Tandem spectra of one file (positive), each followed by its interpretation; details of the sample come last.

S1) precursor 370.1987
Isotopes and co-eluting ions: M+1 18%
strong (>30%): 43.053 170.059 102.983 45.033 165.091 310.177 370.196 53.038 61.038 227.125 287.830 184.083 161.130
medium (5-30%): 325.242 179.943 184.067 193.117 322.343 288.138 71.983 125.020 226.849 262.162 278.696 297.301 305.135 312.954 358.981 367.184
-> Losses from the precursor: C2H4O2 to 310.177. Fragments with one fitting formula: 45.033 C2H5O+, 43.053 C3H7+. Observed at 11.7 min. CE 20.

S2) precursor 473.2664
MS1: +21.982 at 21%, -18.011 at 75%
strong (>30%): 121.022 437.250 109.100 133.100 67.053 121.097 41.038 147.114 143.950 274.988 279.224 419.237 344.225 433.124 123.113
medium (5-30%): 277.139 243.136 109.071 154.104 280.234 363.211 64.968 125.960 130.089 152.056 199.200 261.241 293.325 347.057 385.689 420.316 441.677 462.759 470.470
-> Losses from the precursor: 2 H2O to 437.250, 3 H2O to 419.237, C5H7NO3 to 344.225. Fragments with one fitting formula: 41.038 C3H5+. Observed at 11.6 min. CE 20.

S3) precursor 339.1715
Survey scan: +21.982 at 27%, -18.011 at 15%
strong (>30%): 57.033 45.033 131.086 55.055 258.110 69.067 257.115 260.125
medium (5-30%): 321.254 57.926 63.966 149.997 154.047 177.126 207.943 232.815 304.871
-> Fragments with one fitting formula: 57.033 C3H5O+, 55.055 C4H7+, 45.033 C2H5O+. Observed at 11.6 min. CE 20.

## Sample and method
Source: Homo sapiens
Mass spectrometer: Bruker TIMS tof MS
Sample metadata: material: urine; extract: untreated raw urine; factor: Metabolite peak Area; chromatography: Reversed phase; Bruker Intensity Solo 1.8 C18-2 (2.1 × 100 mm 1.8 μm 90 Å); sample source: Urine
Project: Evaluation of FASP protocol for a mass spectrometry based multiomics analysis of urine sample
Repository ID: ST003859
